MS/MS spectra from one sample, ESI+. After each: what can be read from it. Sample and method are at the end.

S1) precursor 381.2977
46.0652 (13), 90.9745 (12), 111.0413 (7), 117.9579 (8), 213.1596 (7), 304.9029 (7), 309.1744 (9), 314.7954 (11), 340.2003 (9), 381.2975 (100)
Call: By mass alone: 46.0652 C2H8N+. No formula scored well. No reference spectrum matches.

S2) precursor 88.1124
41.0390 (42, C3H5+ (loss of C2H9N)), 42.0339 (2), 43.0544 (31, C3H7+ (loss of C2H7N)), 44.0500 (18, C2H6N+ (loss of C3H8)), 46.0656 (100, C2H8N+ (loss of C3H6)), 55.9574 (7), 58.0657 (7, C3H8N+ (loss of C2H6)), 59.9310 (2), 60.0814 (6, C3H10N+ (loss of C2H4)), 88.1118 (8, precursor)
Call: Likely formula C5H13N ([M+H]+, ion C5H14N+). Likely class: Organonitrogen compounds.
Possible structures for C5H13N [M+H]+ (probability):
- N-ethylpropan-1-amine, CCCNCC: 0.16
- N,N-dimethylpropan-1-amine, CCCN(C)C: 0.08
- N-ethylpropan-2-amine, CCNC(C)C: 0.04
- methanidyl-methyl-propan-2-ylazanium, [CH2-][NH+](C)C(C)C: 0.03
- none of these: 0.69

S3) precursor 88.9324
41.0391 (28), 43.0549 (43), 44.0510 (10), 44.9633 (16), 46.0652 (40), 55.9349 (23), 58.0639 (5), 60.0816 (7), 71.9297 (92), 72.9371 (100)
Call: Reads as iron adduct ion (FeHO2+).

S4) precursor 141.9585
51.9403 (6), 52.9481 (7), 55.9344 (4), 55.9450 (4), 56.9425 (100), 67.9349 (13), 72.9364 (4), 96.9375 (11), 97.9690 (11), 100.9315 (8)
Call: Likely inorganic or metal-containing ion.

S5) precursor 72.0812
42.0336 (2), 44.0498 (100, C2H6N+ (loss of C2H4)), 44.1903 (1), 44.2562 (1), 55.9342 (9), 55.9579 (7), 56.0499 (2), 56.1749 (2), 57.0554 (1), 72.0805 (14, precursor)
Call: Best ion formula, uncertain: C4H10N+.

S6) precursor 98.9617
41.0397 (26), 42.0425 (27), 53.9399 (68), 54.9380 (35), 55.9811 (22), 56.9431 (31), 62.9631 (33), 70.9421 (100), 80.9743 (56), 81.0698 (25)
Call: Likely inorganic or metal-containing ion.

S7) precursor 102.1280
41.0395 (7, C3H5+ (loss of C3H11N)), 44.0496 (13, C2H6N+ (loss of C4H10)), 46.0300 (7), 46.0658 (25, C2H8N+ (loss of C4H8)), 57.9342 (7), 58.0657 (100, C3H8N+ (loss of C3H8)), 72.0807 (12, C4H10N+ (loss of C2H6)), 73.9360 (7), 74.0970 (48, C4H12N+ (loss of C2H4)), 102.1273 (23, precursor)
Call: [M+H]+ of C6H15N, probably Triethylamine, CCN(CC)CC. Likely class: Organonitrogen compounds.
Possible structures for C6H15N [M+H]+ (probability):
- Triethylamine, CCN(CC)CC: 0.80
- none of these: 0.20

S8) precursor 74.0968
44.0502 (28, C2H6N+ (loss of C2H6)), 45.0573 (3), 46.0294 (1), 46.0658 (100, C2H8N+ (loss of C2H4)), 56.9358 (2), 57.9342 (1), 74.0967 (23, precursor)
Call: Composition C4H12N+; not identified further. Possibly formed in the source.

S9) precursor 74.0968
44.0501 (32, C2H6N+ (loss of C2H6)), 45.0578 (6), 46.0656 (100, C2H8N+ (loss of C2H4)), 56.9347 (1), 74.0965 (15, precursor)
Call: Composition C4H12N+; not identified further. Possibly formed in the source.

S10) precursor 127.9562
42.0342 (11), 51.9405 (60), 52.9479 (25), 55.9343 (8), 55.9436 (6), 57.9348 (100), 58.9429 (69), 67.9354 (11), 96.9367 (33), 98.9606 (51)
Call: Likely inorganic or metal-containing ion.

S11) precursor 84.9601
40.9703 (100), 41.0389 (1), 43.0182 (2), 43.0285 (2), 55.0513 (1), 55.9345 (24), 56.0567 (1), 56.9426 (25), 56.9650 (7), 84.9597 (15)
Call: Likely inorganic or metal-containing ion.

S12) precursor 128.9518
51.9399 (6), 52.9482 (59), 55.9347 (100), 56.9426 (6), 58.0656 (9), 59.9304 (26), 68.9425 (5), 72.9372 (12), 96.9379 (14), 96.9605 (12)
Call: Likely inorganic or metal-containing ion.

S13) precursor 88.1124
41.0392 (30, C3H5+ (loss of C2H9N)), 42.0339 (4), 43.0547 (62, C3H7+ (loss of C2H7N)), 44.0499 (9, C2H6N+ (loss of C3H8)), 46.0657 (100, C2H8N+ (loss of C3H6)), 55.9345 (3), 55.9579 (5), 60.0798 (5, C3H10N+ (loss of C2H4)), 72.9369 (5), 88.1120 (9, precursor)
Call: Likely formula C5H13N ([M+H]+, ion C5H14N+). Likely class: Organonitrogen compounds.
Possible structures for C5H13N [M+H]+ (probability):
- N-ethylpropan-1-amine, CCCNCC: 0.16
- N,N-dimethylpropan-1-amine, CCCN(C)C: 0.08
- N-ethylpropan-2-amine, CCNC(C)C: 0.04
- methanidyl-methyl-propan-2-ylazanium, [CH2-][NH+](C)C(C)C: 0.03
- none of these: 0.69

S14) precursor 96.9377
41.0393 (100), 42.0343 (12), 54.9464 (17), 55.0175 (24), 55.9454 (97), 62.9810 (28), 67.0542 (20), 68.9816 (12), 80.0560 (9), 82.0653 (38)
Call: Likely inorganic or metal-containing ion.

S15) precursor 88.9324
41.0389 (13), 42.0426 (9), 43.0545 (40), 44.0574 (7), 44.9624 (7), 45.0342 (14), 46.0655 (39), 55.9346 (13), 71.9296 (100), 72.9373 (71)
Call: Reads as iron adduct ion (FeHO2+).

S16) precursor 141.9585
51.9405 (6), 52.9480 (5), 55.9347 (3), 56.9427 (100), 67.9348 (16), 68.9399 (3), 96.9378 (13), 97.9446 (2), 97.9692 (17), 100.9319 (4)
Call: Likely inorganic or metal-containing ion.

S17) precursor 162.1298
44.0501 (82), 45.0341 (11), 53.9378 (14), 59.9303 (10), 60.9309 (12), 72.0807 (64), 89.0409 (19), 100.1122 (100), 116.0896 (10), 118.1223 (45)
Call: By mass alone: 100.1122 C6H14N+, 72.0807 C4H10N+. No formula scored well. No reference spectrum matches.

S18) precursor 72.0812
42.0338 (12, C2H4N+ (loss of C2H6)), 44.0499 (100, C2H6N+ (loss of C2H4)), 55.9349 (8), 55.9568 (9), 70.0662 (3), 72.0815 (9, precursor)
Call: Best ion formula, uncertain: C4H10N+.

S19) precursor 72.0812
40.1346 (1), 41.0381 (1), 42.0342 (9, C2H4N+ (loss of C2H6)), 44.0502 (100, C2H6N+ (loss of C2H4)), 55.9337 (4), 55.9580 (8), 70.0645 (4), 72.0803 (12, precursor)
Call: Best ion formula, uncertain: C4H10N+.

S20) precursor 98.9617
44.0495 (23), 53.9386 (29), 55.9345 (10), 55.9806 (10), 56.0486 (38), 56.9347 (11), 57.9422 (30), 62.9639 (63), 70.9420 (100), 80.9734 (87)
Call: Likely inorganic or metal-containing ion.

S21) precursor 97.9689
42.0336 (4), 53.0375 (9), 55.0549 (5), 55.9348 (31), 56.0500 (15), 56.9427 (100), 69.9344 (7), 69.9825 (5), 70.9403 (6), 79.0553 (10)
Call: Likely inorganic or metal-containing ion.

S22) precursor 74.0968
42.0343 (1), 44.0500 (31, C2H6N+ (loss of C2H6)), 45.0581 (6), 46.0658 (100, C2H8N+ (loss of C2H4)), 56.9353 (1), 74.0965 (16, precursor)
Call: Composition C4H12N+; not identified further. Possibly formed in the source.

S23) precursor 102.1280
41.0398 (12), 44.0499 (16, C2H6N+ (loss of C4H10)), 46.0295 (15), 46.0661 (37, C2H8N+ (loss of C4H8)), 57.0698 (9, C4H9+ (loss of C2H7N)), 58.0655 (100, C3H8N+ (loss of C3H8)), 72.0814 (18, C4H10N+ (loss of C2H6)), 73.9384 (8), 74.0964 (41, C4H12N+ (loss of C2H4)), 102.1285 (44, precursor)
Call: [M+H]+ of C6H15N, probably Triethylamine, CCN(CC)CC. Likely class: Organonitrogen compounds.
Possible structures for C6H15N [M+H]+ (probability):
- Triethylamine, CCN(CC)CC: 0.80
- none of these: 0.20

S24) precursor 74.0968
44.0499 (25, C2H6N+ (loss of C2H6)), 45.0576 (4), 46.0655 (100, C2H8N+ (loss of C2H4)), 74.0966 (26, precursor)
Call: Composition C4H12N+; not identified further. Possibly formed in the source.

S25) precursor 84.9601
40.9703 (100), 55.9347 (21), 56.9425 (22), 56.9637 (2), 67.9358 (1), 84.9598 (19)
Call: Likely inorganic or metal-containing ion.

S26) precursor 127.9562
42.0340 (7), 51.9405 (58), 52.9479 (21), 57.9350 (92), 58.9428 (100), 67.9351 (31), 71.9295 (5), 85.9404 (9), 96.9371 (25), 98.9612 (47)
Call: Likely inorganic or metal-containing ion.

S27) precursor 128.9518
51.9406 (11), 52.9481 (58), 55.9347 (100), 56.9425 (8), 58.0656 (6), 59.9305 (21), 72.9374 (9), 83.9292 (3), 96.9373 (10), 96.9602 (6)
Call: Likely inorganic or metal-containing ion.

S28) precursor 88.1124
41.0392 (33, C3H5+ (loss of C2H9N)), 43.0547 (39, C3H7+ (loss of C2H7N)), 43.9672 (3), 44.0502 (4, C2H6N+ (loss of C3H8)), 46.0656 (100, C2H8N+ (loss of C3H6)), 55.9348 (3), 55.9578 (3), 58.0648 (5, C3H8N+ (loss of C2H6)), 60.0816 (7, C3H10N+ (loss of C2H4)), 88.1123 (10, precursor)
Call: Likely formula C5H13N ([M+H]+, ion C5H14N+).
Possible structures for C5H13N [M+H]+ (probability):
- N-ethylpropan-1-amine, CCCNCC: 0.16
- N,N-dimethylpropan-1-amine, CCCN(C)C: 0.08
- N-ethylpropan-2-amine, CCNC(C)C: 0.04
- methanidyl-methyl-propan-2-ylazanium, [CH2-][NH+](C)C(C)C: 0.03
- none of these: 0.69

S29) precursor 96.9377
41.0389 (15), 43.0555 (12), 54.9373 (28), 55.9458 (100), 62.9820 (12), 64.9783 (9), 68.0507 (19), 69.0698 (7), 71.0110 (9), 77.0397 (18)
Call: Likely inorganic or metal-containing ion. A better scan would help confirm this.

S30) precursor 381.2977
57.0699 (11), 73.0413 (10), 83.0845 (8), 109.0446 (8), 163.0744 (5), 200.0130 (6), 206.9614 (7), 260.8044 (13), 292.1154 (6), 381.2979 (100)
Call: Best ion formula, uncertain: C21H42NaO4+. The call may need more than this one scan.

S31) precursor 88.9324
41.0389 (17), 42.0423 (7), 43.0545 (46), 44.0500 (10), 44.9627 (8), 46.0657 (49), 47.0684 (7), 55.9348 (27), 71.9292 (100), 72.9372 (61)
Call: Reads as iron adduct ion (FeHO2+).

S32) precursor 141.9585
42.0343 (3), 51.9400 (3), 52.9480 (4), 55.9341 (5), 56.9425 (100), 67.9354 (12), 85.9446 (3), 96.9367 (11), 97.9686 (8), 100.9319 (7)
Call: Likely inorganic or metal-containing ion.

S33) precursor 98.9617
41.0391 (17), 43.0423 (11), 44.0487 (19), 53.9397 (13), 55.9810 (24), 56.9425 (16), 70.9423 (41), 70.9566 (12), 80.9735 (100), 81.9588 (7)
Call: Likely inorganic or metal-containing ion.

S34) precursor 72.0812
40.1068 (1), 42.0343 (7, C2H4N+ (loss of C2H6)), 44.0499 (100, C2H6N+ (loss of C2H4)), 55.9348 (3), 55.9565 (2), 57.0580 (2), 70.0627 (3), 72.0810 (1, precursor)
Call: Best ion formula, uncertain: C4H10N+.

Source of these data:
Species: Homo sapiens
Acquired on: 6545 Q-TOF LC/MS
Study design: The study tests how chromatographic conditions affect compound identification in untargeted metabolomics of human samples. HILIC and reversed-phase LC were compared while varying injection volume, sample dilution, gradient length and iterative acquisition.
Dose: 05 uL injection
Study: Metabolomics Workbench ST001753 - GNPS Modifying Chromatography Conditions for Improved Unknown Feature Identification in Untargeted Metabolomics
